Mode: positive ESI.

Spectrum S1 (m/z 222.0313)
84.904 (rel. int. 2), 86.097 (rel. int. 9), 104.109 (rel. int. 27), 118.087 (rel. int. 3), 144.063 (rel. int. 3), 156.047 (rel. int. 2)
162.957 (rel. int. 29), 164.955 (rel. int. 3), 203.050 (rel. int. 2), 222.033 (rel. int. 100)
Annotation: Likely Phosphocholine, C[N+](C)(C)CCOP(=O)([O-])O (C5H14NO4P, [M+K]+). Retention time: 17 s.
Fragment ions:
- m/z 222.033 C5H14KNO4P+ precursor
- m/z 162.957 C2H5KO4P+ (loss of C3H9N)
- m/z 104.109 C5H14NO+ choline
- m/z 86.097 C5H12N+
Structure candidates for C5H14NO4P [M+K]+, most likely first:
- Phosphocholine, C[N+](C)(C)CCOP(=O)([O-])O: 75%
- something else: 25%

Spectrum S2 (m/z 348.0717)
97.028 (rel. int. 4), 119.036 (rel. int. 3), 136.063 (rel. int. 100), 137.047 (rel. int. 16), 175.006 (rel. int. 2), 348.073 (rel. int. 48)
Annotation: Likely adenosine 5'-monophosphate, Nc1ncnc2c1ncn2C1OC(COP(=O)(O)O)C(O)C1O (C10H14N5O7P, [M+H]+). Retention time: 21 s.
Structure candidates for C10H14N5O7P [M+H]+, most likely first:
- adenosine 5'-monophosphate, Nc1ncnc2c1ncn2C1OC(COP(=O)(O)O)C(O)C1O: 81%
- 3'-AMP, Nc1ncnc2c1ncn2C1OC(CO)C(OP(=O)(O)O)C1O: 3%
- something else: 16%

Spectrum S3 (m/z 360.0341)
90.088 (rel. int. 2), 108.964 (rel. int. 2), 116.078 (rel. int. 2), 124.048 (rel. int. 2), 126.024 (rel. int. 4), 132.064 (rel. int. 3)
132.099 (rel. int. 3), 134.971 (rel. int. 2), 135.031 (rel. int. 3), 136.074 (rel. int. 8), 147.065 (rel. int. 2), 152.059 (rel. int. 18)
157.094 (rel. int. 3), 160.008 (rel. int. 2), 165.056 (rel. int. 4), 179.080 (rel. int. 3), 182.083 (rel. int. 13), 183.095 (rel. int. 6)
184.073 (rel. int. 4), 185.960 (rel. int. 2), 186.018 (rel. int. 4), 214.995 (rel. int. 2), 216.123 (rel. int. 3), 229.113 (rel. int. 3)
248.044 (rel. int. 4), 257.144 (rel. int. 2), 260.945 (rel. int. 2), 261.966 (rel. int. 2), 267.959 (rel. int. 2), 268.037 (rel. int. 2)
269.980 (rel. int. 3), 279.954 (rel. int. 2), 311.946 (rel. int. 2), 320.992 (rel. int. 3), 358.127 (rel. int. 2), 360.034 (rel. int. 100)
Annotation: Likely formula C11H15NO10 ([M+K]+, ion C11H15KNO10+). Class: Carboxylic acids and derivatives. Another ion of the same compound would help confirm this. Retention time: 22 s.
Fragment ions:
- m/z 360.034 C11H15KNO10+ precursor
- m/z 248.044 C8H10NO8+
- m/z 214.995 C6H8KO6+
- m/z 182.083 C9H12NO3+
- m/z 165.056 C9H9O3+
- m/z 147.065 C6H11O4+
- m/z 135.031 C4H7O5+
- m/z 134.971 CH4KO5+

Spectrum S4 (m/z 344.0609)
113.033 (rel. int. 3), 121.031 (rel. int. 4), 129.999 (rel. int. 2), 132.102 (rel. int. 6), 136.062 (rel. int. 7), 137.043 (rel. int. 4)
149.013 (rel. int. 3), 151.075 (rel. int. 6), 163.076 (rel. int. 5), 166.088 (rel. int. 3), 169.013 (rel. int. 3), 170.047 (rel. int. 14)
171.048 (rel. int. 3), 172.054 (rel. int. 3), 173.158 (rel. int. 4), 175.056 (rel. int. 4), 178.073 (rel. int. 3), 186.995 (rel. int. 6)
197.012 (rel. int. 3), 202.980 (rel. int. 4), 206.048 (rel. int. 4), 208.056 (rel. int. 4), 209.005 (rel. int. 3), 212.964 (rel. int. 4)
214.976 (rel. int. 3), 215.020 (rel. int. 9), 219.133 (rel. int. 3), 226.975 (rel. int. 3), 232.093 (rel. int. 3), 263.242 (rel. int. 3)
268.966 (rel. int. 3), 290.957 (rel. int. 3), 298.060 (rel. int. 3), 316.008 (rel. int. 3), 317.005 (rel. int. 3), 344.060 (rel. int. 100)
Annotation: Ion formula C11H15NNaO10+; adduct and structure open. Another ion of the same compound would help confirm this. Retention time: 28 s.

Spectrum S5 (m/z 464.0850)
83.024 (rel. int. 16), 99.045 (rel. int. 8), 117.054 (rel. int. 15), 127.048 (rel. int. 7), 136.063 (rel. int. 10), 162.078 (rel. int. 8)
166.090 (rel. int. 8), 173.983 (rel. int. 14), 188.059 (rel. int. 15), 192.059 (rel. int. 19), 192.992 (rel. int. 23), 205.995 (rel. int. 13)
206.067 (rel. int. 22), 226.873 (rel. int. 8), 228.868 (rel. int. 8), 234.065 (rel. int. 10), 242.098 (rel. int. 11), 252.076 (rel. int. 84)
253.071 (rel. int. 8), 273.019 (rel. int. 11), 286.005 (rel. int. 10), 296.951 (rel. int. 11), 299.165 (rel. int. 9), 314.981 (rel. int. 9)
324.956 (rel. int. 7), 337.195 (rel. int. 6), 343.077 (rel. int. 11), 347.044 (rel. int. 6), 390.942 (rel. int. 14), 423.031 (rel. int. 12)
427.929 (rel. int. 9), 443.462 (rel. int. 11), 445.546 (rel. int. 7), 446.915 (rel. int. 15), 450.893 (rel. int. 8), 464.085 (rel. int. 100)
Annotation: Likely N(6)-(1,2-dicarboxyethyl)-AMP, O=C(O)CC(Nc1ncnc2c1ncn2C1OC(COP(=O)(O)O)C(O)C1O)C(=O)O (C14H18N5O11P, [M+H]+). Class: Purine nucleotides. Retention time: 56 s.
Fragment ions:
- m/z 464.085 C14H19N5O11P+ precursor
- m/z 296.951 C4H2N4O10P+
- m/z 117.054 C5H9O3+
- m/z 99.045 C5H7O2+
- m/z 83.024 C3H3N2O+
Structure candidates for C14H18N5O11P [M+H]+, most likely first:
- N(6)-(1,2-dicarboxyethyl)-AMP, O=C(O)CC(Nc1ncnc2c1ncn2C1OC(COP(=O)(O)O)C(O)C1O)C(=O)O: 79%
- something else: 21%

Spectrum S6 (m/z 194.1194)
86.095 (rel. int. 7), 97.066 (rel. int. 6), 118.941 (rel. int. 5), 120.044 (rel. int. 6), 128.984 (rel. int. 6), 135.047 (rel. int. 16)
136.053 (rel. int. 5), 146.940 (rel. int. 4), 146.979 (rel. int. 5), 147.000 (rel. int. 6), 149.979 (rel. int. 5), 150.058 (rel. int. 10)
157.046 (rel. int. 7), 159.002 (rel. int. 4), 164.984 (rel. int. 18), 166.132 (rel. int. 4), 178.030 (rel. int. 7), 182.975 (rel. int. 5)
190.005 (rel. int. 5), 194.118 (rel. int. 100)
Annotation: Ion formula C11H16NO2+; adduct and structure open. This scan alone may not settle the call. Retention time: 87 s.

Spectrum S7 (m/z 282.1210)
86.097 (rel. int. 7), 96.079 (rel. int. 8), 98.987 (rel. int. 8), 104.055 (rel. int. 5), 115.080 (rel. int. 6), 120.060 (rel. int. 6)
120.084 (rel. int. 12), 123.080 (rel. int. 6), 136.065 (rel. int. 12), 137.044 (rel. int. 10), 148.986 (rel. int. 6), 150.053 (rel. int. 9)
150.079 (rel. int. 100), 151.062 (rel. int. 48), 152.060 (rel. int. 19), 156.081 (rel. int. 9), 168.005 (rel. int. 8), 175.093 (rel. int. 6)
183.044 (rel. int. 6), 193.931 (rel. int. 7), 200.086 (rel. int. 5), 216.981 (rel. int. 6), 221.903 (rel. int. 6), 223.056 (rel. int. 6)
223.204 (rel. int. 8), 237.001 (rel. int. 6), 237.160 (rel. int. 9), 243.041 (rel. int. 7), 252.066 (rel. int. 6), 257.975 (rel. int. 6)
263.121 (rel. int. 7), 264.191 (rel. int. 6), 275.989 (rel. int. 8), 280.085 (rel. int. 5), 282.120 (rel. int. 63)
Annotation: Best ion formula, uncertain: C11H16N5O4+. Retention time: 88 s.
Fragment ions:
- m/z 282.120 C11H16N5O4+ precursor
- m/z 151.062 C6H7N4O+
- m/z 150.079 C6H8N5+
- m/z 150.053 C3H8N3O4+
- m/z 86.097 C5H12N+

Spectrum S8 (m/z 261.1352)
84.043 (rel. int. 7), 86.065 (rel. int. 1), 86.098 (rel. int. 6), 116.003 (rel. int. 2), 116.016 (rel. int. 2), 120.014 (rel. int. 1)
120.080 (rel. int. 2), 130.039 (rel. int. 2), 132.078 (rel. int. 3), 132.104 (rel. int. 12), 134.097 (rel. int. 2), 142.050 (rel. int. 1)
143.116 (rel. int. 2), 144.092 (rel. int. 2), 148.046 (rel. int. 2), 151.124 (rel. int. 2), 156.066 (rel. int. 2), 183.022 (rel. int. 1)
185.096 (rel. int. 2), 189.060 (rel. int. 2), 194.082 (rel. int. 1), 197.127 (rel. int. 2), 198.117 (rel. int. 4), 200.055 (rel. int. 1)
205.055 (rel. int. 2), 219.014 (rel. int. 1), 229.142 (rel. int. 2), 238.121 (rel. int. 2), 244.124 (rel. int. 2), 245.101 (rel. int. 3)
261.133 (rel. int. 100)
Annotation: Formula candidates: C13H17N4O2+ (62% of fragment height). By mass alone: 86.098 C5H12N+. Retention time: 96 s.

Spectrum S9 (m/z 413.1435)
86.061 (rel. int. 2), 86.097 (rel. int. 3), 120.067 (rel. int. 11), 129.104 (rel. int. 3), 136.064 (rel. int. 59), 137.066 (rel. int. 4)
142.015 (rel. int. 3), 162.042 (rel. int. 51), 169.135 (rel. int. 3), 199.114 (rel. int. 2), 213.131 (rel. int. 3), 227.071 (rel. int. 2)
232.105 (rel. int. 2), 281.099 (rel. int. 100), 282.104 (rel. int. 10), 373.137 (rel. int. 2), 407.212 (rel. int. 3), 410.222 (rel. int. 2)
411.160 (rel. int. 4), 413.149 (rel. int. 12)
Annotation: Tentatively N6-Threonylcarbamoyladenosine, CC(O)C(NC(=O)Nc1ncnc2c1ncn2C1OC(CO)C(O)C1O)C(=O)O (C15H20N6O8, [M+H]+). Retention time: 98 s.
Fragment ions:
- m/z 136.064 C5H6N5+
- m/z 120.067 C4H10NO3+
Structure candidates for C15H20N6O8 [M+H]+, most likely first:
- N6-Threonylcarbamoyladenosine, CC(O)C(NC(=O)Nc1ncnc2c1ncn2C1OC(CO)C(O)C1O)C(=O)O: 64%
- something else: 36%

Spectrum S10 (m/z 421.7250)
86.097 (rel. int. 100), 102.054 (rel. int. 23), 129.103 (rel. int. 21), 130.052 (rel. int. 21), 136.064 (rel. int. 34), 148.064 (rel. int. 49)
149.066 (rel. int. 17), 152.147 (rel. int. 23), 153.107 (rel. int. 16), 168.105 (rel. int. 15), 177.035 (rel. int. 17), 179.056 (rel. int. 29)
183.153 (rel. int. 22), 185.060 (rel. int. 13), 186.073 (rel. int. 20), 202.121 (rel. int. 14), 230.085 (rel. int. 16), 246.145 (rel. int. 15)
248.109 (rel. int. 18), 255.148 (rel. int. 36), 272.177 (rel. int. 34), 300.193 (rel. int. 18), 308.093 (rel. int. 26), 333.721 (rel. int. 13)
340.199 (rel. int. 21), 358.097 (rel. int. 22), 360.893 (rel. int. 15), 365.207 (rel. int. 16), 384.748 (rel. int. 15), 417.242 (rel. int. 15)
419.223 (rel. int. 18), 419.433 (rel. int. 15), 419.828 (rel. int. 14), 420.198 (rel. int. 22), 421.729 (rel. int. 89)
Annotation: By mass alone: 102.054 C4H8NO2+, 86.097 C5H12N+. Retention time: 100 s.

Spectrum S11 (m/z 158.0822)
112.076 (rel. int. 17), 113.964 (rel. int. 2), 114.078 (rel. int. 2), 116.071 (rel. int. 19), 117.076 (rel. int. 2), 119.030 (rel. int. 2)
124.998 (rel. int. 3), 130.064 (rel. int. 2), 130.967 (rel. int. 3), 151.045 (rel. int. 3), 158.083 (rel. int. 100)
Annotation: Tentatively N-acetylproline, CC(=O)N1CCCC1C(=O)O (C7H11NO3, [M+H]+). Class: Carboxylic acids and derivatives. Retention time: 101 s.
Fragment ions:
- m/z 158.083 C7H12NO3+ precursor
- m/z 116.071 C5H10NO2+ (loss of C2H2O)
- m/z 112.076 C6H10NO+ (loss of CH2O2)
Structure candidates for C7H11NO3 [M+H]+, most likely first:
- N-acetylproline, CC(=O)N1CCCC1C(=O)O: 66%
- Hydroxyethylclavam, O=C1CC2OC(CCO)CN12: 4%
- something else: 30%

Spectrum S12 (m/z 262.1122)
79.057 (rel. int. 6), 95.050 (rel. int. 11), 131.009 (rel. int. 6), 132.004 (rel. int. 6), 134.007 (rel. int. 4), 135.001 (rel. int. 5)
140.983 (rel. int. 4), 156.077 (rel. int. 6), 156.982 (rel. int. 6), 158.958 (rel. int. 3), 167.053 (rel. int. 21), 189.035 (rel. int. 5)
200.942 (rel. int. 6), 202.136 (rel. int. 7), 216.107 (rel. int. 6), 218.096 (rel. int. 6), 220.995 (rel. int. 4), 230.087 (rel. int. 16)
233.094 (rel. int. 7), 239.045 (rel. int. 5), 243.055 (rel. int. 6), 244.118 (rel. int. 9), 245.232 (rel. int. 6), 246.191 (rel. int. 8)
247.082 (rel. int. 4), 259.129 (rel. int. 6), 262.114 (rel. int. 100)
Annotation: Neutral losses: CH4O to 230.087, CH2O2 to 216.107. Retention time: 113 s.

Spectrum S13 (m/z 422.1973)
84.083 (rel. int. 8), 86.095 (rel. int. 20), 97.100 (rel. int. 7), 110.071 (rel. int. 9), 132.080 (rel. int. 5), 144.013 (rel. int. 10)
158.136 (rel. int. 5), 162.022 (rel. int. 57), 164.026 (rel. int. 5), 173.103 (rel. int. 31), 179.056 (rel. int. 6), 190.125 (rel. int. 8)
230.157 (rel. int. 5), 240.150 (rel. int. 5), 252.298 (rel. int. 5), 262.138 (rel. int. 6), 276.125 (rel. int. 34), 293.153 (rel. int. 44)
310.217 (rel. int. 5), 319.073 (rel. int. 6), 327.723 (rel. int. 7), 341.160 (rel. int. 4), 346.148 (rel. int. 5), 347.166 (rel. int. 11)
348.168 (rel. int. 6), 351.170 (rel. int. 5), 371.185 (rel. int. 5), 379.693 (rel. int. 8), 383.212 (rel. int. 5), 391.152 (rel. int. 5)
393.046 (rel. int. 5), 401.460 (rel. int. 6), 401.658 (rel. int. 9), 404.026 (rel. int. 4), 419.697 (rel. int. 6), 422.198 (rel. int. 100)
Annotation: Likely formula C17H31N3O7S ([M+H]+, ion C17H32N3O7S+). Retention time: 114 s.
Fragment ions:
- m/z 422.198 C17H32N3O7S+ precursor
- m/z 391.152 C16H27N2O7S+ (loss of CH5N)
- m/z 347.166 C15H27N2O5S+ (loss of C2H5NO2)
- m/z 346.148 C14H24N3O5S+ (loss of C3H8O2)
- m/z 293.153 C12H25N2O4S+
- m/z 262.138 C14H20N3S+
- m/z 240.150 C15H18N3+
- m/z 179.056 C6H11O6+
- m/z 162.022 C5H8NO3S+
- m/z 144.013 C5H6NO2S+
- m/z 132.080 C9H10N+
- m/z 110.071 C5H8N3+
- m/z 97.100 C7H13+
- m/z 86.095 C5H12N+
- m/z 84.083 C5H10N+
Structure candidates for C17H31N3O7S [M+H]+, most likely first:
- CCCCC(CCO)SCC(NC(=O)CCC(N)C(=O)O)C(=O)NCC(=O)O (in silico): 11%
- something else: 89%

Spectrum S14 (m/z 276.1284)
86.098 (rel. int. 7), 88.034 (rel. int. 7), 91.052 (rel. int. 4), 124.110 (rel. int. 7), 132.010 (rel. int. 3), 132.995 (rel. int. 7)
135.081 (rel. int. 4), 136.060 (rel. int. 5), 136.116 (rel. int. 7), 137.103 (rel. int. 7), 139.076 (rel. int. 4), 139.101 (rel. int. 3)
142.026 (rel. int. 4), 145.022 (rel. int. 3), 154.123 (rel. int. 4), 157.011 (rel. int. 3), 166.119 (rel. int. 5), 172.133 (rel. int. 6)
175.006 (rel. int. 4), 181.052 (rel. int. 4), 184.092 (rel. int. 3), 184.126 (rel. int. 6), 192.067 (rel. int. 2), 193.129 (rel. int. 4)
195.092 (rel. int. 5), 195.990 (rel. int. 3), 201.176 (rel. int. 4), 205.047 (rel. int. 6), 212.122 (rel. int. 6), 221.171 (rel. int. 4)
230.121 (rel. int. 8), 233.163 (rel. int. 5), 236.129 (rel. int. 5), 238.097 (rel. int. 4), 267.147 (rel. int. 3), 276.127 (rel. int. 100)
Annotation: Best ion formula, uncertain: C12H22NO4S+. May be an in-source fragment. Retention time: 116 s.

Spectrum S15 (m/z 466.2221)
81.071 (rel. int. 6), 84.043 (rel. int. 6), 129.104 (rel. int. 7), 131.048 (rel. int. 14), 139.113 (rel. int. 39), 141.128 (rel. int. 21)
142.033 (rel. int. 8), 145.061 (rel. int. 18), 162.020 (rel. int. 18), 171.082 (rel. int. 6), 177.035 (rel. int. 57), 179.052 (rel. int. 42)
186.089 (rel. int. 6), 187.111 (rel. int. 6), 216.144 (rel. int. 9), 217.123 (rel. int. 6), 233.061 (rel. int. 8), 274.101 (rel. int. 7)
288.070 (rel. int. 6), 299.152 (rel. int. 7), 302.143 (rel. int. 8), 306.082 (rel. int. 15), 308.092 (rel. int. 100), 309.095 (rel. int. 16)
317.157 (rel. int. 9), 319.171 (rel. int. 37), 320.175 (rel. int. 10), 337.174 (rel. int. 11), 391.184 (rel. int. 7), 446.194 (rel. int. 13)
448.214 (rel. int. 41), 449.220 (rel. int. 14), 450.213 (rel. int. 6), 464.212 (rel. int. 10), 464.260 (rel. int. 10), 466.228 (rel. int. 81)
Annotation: [M+H]+ of C19H35N3O8S; a weak lead is CCCCCC(O)C(CCO)SCC(NC(=O)CCC(N)C(=O)O)C(=O)NCC(=O)O or something close to it. Retention time: 117 s.
Fragment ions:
- m/z 466.228 C19H36N3O8S+ precursor
- m/z 448.214 C19H34N3O7S+ (loss of H2O)
- m/z 391.184 C18H31O7S+ (loss of CH5N3O)
- m/z 317.157 C14H25N2O4S+
- m/z 308.092 C10H18N3O6S+
- m/z 288.070 C11H14NO8+
- m/z 217.123 C14H17O2+
- m/z 216.144 C11H22NOS+
- m/z 186.089 C7H12N3O3+
- m/z 171.082 C12H11O+
- m/z 145.061 C5H9N2O3+
- m/z 142.033 C6H8NOS+
- m/z 141.128 C9H17O+
- m/z 139.113 C9H15O+
- m/z 131.048 C4H7N2O3+
- m/z 129.104 C6H13N2O+
- m/z 81.071 C6H9+
Structure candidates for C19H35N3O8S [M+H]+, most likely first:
- CCCCCC(O)C(CCO)SCC(NC(=O)CCC(N)C(=O)O)C(=O)NCC(=O)O: 35%
- something else: 65%

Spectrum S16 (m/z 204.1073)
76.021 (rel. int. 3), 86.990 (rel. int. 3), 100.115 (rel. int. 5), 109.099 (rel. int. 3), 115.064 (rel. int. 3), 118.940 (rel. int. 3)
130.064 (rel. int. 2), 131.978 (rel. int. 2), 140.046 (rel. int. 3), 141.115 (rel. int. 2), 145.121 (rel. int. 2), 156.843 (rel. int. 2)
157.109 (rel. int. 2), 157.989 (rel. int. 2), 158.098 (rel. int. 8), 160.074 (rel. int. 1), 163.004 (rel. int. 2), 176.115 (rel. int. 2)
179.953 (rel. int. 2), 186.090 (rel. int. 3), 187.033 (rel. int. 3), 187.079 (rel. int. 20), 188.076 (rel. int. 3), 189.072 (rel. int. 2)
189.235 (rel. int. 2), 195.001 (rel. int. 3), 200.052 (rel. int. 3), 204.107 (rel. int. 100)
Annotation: Ion formula C9H18NO2S+; adduct and structure open. This scan alone may not settle the call. Retention time: 122 s.

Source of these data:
Sample origin: Mus musculus
Acquired on: maXis
Study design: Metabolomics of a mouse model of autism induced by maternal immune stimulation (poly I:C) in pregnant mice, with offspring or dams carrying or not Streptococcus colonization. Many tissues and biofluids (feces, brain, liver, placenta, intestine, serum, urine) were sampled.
Treatment: poly I:C, no Streptococcus
Material: fetal brain
Title: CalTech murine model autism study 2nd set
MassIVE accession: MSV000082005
